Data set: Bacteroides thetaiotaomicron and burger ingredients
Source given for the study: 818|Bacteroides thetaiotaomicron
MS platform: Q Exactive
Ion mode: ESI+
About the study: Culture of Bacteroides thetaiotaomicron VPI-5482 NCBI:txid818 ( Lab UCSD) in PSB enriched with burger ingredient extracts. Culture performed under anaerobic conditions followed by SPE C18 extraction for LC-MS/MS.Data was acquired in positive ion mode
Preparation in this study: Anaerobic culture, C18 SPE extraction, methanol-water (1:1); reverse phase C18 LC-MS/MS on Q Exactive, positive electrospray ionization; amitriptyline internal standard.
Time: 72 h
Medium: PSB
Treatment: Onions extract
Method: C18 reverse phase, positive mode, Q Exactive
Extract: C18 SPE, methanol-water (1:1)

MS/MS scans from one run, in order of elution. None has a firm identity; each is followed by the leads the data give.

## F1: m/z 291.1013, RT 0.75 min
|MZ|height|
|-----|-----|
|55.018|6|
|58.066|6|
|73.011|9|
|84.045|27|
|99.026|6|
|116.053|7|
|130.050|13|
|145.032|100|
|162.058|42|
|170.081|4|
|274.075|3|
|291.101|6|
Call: Tentatively CC=CSCC(NC(=O)CCC(N)C(=O)O)C(=O)O or a related isomer (C11H18N2O5S, [M+H]+). Class: Carboxylic acids and derivatives. Confidence 0.51.
Peak assignments: 291.101 C11H19N2O5S+ (precursor); 162.058 C6H12NO2S+; 145.032 C6H9O2S+; 130.050 C5H8NO3+; 116.053 C5H10NS+; 99.026 C5H7S+; 84.045 C4H6NO+; 73.011 C3H5S+; 58.066 C3H8N+; 55.018 C3H3O+
Candidates for C11H18N2O5S [M+H]+, with the chance of each: 39% CC=CSCC(NC(=O)CCC(N)C(=O)O)C(=O)O; 61% something else

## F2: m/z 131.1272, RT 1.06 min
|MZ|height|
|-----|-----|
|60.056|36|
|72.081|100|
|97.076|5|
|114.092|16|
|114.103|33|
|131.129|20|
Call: Likely formula C5H14N4 ([M+H]+, ion C5H15N4+). Class: Organonitrogen compounds. Confidence 0.89.
Peak assignments: 131.129 C5H15N4+ (precursor); 114.103 C5H12N3+ loss of NH3; 72.081 C4H10N+ loss of CH5N3
Candidates for C5H14N4 [M+H]+, with the chance of each: 29% Agmatine, N=C(N)NCCCCN; 71% something else

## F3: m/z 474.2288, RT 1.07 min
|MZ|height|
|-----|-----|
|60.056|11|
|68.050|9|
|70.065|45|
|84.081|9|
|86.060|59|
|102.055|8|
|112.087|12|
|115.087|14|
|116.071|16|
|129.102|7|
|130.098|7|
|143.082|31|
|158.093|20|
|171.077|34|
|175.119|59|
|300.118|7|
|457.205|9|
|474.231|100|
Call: Fragments with one fitting formula: 171.077 C7H11N2O3+, 158.093 C6H12N3O2+, 143.082 C6H11N2O2+, 130.098 C5H12N3O+, 129.102 C6H13N2O+, 116.071 C5H10NO2+, 115.087 C5H11N2O+, 112.087 C5H10N3+, 102.055 C4H8NO2+, 86.060 C4H8NO+, 84.081 C5H10N+, 70.065 C4H8N+, 68.050 C4H6N+. Commonly read as 70.065 (proline immonium), though other structures fit. Formula candidates: C22H32N7O3S+ (score 0.17, explains 96%).

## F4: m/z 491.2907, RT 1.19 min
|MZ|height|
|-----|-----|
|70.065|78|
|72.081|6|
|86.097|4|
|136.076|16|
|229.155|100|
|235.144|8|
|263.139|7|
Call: Formula candidates: C30H39N2O4+ (score 0.84, explains 100%). The first would be C30H38N2O4 as [M+H]+. Assuming C30H39N2O4+: assigned ions: 263.139 C14H19N2O3+, 235.144 C13H19N2O2+, 229.155 C11H21N2O3+, 136.076 C8H10NO+, 86.097 C5H12N+, 72.081 C4H10N+, 70.065 C4H8N+.

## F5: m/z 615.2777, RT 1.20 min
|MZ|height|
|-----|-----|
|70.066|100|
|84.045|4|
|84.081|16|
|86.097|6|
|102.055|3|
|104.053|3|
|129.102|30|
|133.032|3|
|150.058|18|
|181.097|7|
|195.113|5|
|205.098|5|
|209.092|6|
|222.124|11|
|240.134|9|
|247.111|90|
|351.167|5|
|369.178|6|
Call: Fragments with one fitting formula: 129.102 C6H13N2O+, 86.097 C5H12N+, 84.081 C5H10N+, 70.066 C4H8N+. Commonly read as 84.081 (lysine or pipecolate immonium), 70.066 (proline immonium), though other structures fit.

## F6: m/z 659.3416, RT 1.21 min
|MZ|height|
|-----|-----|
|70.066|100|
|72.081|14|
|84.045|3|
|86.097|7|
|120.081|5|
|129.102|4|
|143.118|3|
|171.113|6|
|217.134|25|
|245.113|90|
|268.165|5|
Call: [M+H]+ of C32H46N6O9; probably CC(NC(=O)C(N)C(C)C)C(=O)N1CCCC1C(=O)NC(Cc1ccccc1)C(=O)N1CCCC1C(=O)NC(CCC(=O)O)C(=O)O or a near isomer. Confidence 0.73.
Peak assignments: 268.165 C13H22N3O3+; 245.113 C10H17N2O5+; 217.134 C13H17N2O+; 171.113 C8H15N2O2+; 129.102 C6H13N2O+; 120.081 C8H10N+; 86.097 C5H12N+; 72.081 C4H10N+; 70.066 C4H8N+
Candidates for C32H46N6O9 [M+H]+, with the chance of each: 73% CC(NC(=O)C(N)C(C)C)C(=O)N1CCCC1C(=O)NC(Cc1ccccc1)C(=O)N1CCCC1C(=O)NC(CCC(=O)O)C(=O)O; 27% something else

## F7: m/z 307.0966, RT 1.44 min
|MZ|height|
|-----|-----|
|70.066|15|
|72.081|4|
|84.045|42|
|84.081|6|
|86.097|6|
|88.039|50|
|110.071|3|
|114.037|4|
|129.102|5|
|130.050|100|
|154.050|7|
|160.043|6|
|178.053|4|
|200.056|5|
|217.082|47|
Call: [M+H]+ of C11H18N2O6S; best candidate, uncertain: Glutamyl-S-(C3H5)-Cysteine sulfoxide, CC=C[S+]([O-])CC(NC(=O)CCC(N)C(=O)O)C(=O)O. Class: Carboxylic acids and derivatives. Confidence 0.59.
Peak assignments: 217.082 C8H13N2O5+ loss of C3H6OS; 200.056 C8H10NO5+; 178.053 C6H12NO3S+; 160.043 C6H10NO2S+; 154.050 C7H8NO3+; 130.050 C5H8NO3+; 129.102 C6H13N2O+; 88.039 C3H6NO2+; 86.097 C5H12N+; 84.081 C5H10N+; 84.045 C4H6NO+; 70.066 C4H8N+
Candidates for C11H18N2O6S [M+H]+, with the chance of each: 59% Glutamyl-S-(C3H5)-Cysteine sulfoxide, CC=C[S+]([O-])CC(NC(=O)CCC(N)C(=O)O)C(=O)O; 41% something else

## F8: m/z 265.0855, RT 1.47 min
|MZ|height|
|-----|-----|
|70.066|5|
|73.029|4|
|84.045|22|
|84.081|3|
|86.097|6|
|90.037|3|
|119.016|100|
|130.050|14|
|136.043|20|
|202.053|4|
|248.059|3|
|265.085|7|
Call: [M+H]+ of C9H16N2O5S; best candidate, uncertain: Glutamyl-S-methylcysteine, CSCC(NC(=O)CCC(N)C(=O)O)C(=O)O. Class: Carboxylic acids and derivatives. Confidence 0.68.
Peak assignments: 265.085 C9H17N2O5S+ (precursor); 202.053 C8H12NO3S+ loss of CH5NO2; 136.043 C4H10NO2S+; 130.050 C5H8NO3+; 119.016 C4H7O2S+; 86.097 C5H12N+; 84.045 C4H6NO+; 73.029 C3H5O2+; 70.066 C4H8N+
Candidates for C9H16N2O5S [M+H]+, with the chance of each: 68% Glutamyl-S-methylcysteine, CSCC(NC(=O)CCC(N)C(=O)O)C(=O)O; 32% something else

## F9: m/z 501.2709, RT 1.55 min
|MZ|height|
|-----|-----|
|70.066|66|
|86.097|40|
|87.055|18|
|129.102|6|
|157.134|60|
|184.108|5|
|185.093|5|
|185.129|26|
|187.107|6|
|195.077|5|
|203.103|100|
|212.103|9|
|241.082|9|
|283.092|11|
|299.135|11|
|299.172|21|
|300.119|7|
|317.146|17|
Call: Fragments with one fitting formula: 157.134 C8H17N2O+, 129.102 C6H13N2O+, 87.055 C3H7N2O+, 86.097 C5H12N+, 70.066 C4H8N+. Commonly read as 86.097 (leucine or isoleucine immonium), 70.066 (proline immonium), though other structures fit. Formula candidates: C26H37N4O6+ (score 0.13, explains 100%).

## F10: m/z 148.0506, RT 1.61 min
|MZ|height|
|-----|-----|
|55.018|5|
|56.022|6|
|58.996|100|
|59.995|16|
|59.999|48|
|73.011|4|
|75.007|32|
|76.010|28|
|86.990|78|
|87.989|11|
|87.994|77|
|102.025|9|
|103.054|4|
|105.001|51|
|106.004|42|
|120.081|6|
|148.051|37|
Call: Tentative composition C6H11O2S+. What was isolated is the M+1 isotope of that ion.

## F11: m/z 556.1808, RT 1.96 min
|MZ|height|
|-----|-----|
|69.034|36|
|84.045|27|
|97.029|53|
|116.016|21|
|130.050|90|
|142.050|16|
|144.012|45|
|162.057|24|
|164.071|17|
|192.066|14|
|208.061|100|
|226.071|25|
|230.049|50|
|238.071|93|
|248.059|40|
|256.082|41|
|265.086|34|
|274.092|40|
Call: Tentative composition C20H34N3O13S+. Confidence 0.65.
Peak assignments: 274.092 C11H16NO7+; 256.082 C11H14NO6+; 248.059 C9H14NO5S+; 238.071 C11H12NO5+; 230.049 C9H12NO4S+; 226.071 C10H12NO5+; 208.061 C10H10NO4+; 192.066 C10H10NO3+; 164.071 C9H10NO2+; 144.012 C5H6NO2S+; 142.050 C6H8NO3+; 130.050 C5H8NO3+; 116.016 C4H6NOS+; 97.029 C5H5O2+; 84.045 C4H6NO+; 69.034 C4H5O+
Candidates for C20H33N3O13S [M+H]+, with the chance of each: 15% N-Fructosyl S-(2-carboxypropyl)glutathione, CC(CSCC(NC(=O)CCC(NCC1(O)OCC(O)C(O)C1O)C(=O)O)C(=O)NCC(=O)O)C(=O)O; 3% CC(CSCC(NC(=O)CCC(NC1(CO)OC(CO)C(O)C1O)C(=O)O)C(=O)NCC(=O)O)C(=O)O; 82% something else

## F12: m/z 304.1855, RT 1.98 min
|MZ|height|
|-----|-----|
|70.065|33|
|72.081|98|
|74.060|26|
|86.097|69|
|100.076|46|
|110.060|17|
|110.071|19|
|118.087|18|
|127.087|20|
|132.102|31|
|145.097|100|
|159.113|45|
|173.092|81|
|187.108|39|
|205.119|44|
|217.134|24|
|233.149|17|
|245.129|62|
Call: Fragments with one fitting formula: 173.092 C7H13N2O3+, 159.113 C7H15N2O2+, 145.097 C6H13N2O2+, 132.102 C6H14NO2+, 127.087 C6H11N2O+, 118.087 C5H12NO2+, 110.071 C5H8N3+, 110.060 C6H8NO+, 100.076 C5H10NO+, 86.097 C5H12N+, 74.060 C3H8NO+, 72.081 C4H10N+, 70.065 C4H8N+. Commonly read as 110.071 (histidine immonium), 86.097 (leucine or isoleucine immonium), 70.065 (proline immonium), though other structures fit.

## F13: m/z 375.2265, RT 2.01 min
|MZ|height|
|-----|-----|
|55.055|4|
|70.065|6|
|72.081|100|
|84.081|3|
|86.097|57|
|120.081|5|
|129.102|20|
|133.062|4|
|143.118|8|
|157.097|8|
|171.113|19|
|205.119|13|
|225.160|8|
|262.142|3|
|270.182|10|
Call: Fragments with one fitting formula: 171.113 C8H15N2O2+, 157.097 C7H13N2O2+, 143.118 C7H15N2O+, 129.102 C6H13N2O+, 86.097 C5H12N+, 72.081 C4H10N+, 70.065 C4H8N+. Commonly read as 86.097 (leucine or isoleucine immonium), though other structures fit.

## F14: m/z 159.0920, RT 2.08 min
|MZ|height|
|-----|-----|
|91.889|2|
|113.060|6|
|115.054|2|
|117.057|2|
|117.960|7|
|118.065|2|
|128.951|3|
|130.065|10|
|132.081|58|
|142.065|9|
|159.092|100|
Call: Likely formula C10H10N2 ([M+H]+, ion C10H11N2+). Confidence 0.79.
Peak assignments: 159.092 C10H11N2+ (precursor); 142.065 C10H8N+ loss of NH3; 132.081 C9H10N+ loss of HCN; 130.065 C9H8N+ loss of CH3N
Candidates for C10H10N2 [M+H]+, with the chance of each: 15% 1,2,3,4-tetrahydropyrrolo[2,3-b]indole, c1ccc2c3c([nH]c2c1)NCC3; 85% something else

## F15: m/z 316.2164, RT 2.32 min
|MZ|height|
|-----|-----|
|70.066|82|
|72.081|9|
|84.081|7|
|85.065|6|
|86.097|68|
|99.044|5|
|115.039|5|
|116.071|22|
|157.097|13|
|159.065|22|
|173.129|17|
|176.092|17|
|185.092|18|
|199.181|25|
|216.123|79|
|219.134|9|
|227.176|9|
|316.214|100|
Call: Fragments with one fitting formula: 116.071 C5H10NO2+, 115.039 C5H7O3+, 99.044 C5H7O2+, 86.097 C5H12N+, 85.065 C5H9O+, 84.081 C5H10N+, 72.081 C4H10N+, 70.066 C4H8N+. Commonly read as 86.097 (leucine or isoleucine immonium), 70.066 (proline immonium), though other structures fit.

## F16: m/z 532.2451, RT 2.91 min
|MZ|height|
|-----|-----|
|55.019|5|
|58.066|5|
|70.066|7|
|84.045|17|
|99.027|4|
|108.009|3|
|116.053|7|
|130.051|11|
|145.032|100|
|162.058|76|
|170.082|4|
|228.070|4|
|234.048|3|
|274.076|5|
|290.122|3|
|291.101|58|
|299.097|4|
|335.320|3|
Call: Tentative composition C22H38N5O8S+. Another ion of the same compound would help confirm this. Confidence 0.55.
Peak assignments: 274.076 C12H12N5OS+; 228.070 C10H14NO3S+; 170.082 C8H12NO3+; 162.058 C6H12NO2S+; 145.032 C6H9O2S+; 130.051 C5H8NO3+; 116.053 C5H10NS+; 84.045 C4H6NO+; 70.066 C4H8N+; 58.066 C3H8N+; 55.019 C3H3O+

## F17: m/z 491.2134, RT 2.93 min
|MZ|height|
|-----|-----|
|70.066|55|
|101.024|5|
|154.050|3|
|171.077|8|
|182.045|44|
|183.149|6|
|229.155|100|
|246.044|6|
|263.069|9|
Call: Fragments with one fitting formula: 171.077 C7H11N2O3+, 70.066 C4H8N+. Commonly read as 70.066 (proline immonium), though other structures fit.

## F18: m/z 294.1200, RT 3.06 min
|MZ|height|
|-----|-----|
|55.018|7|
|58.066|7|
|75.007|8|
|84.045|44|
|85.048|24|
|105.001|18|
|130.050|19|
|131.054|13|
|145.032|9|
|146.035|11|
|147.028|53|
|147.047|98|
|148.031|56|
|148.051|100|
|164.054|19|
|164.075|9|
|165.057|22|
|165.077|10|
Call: Likely formula C11H20N2O5S ([M+H]+, ion C11H21N2O5S+). What was isolated is the M+1 isotope of that ion. Confidence 0.78.

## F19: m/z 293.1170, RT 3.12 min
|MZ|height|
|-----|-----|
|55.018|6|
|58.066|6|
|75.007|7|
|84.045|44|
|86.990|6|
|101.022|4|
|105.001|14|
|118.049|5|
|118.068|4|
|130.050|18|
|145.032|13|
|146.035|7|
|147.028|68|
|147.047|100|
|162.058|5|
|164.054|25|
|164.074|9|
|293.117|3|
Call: [M+H]+ of C11H20N2O5S; best candidate, uncertain: CCCSCC(NC(=O)CCC(N)C(=O)O)C(=O)O. Class: Carboxylic acids and derivatives. Confidence 0.65.
Peak assignments: 293.117 C11H21N2O5S+ (precursor); 164.074 C6H14NO2S+; 162.058 C6H12NO2S+; 147.047 C6H11O2S+; 145.032 C6H9O2S+; 130.050 C5H8NO3+; 118.068 C5H12NS+; 105.001 C3H5O2S+; 86.990 C3H3OS+; 84.045 C4H6NO+; 58.066 C3H8N+; 55.018 C3H3O+
Candidates for C11H20N2O5S [M+H]+, with the chance of each: 65% CCCSCC(NC(=O)CCC(N)C(=O)O)C(=O)O; 35% something else

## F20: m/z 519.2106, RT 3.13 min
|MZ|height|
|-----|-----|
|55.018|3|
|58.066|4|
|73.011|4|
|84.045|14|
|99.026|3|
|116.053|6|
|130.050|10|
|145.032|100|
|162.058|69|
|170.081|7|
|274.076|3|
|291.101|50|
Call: Fragments with one fitting formula: 170.081 C8H12NO3+, 130.050 C5H8NO3+, 84.045 C4H6NO+.

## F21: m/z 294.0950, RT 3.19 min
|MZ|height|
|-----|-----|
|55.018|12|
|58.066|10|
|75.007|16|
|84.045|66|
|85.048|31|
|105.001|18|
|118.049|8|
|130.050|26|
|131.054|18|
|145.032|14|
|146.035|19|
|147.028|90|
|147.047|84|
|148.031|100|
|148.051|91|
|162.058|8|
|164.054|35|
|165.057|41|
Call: Fragments with one fitting formula: 130.050 C5H8NO3+, 84.045 C4H6NO+, 58.066 C3H8N+, 55.018 C3H3O+. Commonly read as 84.045 (glutamate or glutamine fragment), though other structures fit.

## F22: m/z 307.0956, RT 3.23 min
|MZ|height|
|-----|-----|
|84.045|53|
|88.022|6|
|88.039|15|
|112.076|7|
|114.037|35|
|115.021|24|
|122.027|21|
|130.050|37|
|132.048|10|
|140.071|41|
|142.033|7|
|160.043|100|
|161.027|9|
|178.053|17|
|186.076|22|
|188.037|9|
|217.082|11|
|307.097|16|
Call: Precursor loses C5H7NO3 to 178.053. Formula candidates: C11H19N2O6S+ (score 0.83, explains 90%). The first would be C11H18N2O6S as [M+H]+. Assuming C11H19N2O6S+: peaks explained: 217.082 C8H13N2O5+, 188.037 C7H10NO3S+, 186.076 C8H12NO4+, 178.053 C6H12NO3S+, 161.027 C6H9O3S+, 160.043 C6H10NO2S+, 142.033 C6H8NOS+, 140.071 C7H10NO2+, 132.048 C5H10NOS+, 130.050 C5H8NO3+, 122.027 C3H8NO2S+, 115.021 C5H7OS+, 114.037 C5H8NS+, 112.076 C6H10NO+, 88.039 C3H6NO2+, 88.022 C3H6NS+, 84.045 C4H6NO+.

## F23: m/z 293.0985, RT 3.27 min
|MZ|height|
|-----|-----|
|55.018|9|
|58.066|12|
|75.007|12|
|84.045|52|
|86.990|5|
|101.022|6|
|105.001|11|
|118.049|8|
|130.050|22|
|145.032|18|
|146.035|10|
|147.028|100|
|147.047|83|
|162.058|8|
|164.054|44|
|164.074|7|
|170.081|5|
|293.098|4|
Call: Fragments with one fitting formula: 130.050 C5H8NO3+, 84.045 C4H6NO+, 58.066 C3H8N+. Commonly read as 84.045 (glutamate or glutamine fragment), though other structures fit.

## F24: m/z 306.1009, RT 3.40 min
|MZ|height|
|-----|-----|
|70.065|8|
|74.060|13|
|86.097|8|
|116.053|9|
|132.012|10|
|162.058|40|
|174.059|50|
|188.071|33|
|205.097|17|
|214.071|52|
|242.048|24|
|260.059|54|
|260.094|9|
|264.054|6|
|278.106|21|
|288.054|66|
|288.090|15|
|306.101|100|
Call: Precursor loses H2O to 288.090, CO to 278.106, C2H6O to 260.059, C5H8O4 to 174.059. Fragments with one fitting formula: 86.097 C5H12N+, 74.060 C3H8NO+, 70.065 C4H8N+.

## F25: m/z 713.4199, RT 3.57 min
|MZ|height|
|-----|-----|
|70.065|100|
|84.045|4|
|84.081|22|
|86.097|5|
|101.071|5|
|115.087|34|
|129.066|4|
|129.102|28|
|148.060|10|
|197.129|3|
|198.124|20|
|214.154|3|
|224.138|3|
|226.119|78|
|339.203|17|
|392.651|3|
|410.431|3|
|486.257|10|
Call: Likely formula C32H56N8O10 ([M+H]+, ion C32H57N8O10+). Class: Carboxylic acids and derivatives. Confidence 0.85.
Peak assignments: 486.257 C21H36N5O8+; 339.203 C16H27N4O4+; 226.119 C10H16N3O3+; 198.124 C9H16N3O2+; 148.060 C5H10NO4+; 129.102 C6H13N2O+; 129.066 C5H9N2O2+; 115.087 C5H11N2O+; 101.071 C4H9N2O+; 86.097 C5H12N+; 84.081 C5H10N+; 70.065 C4H8N+
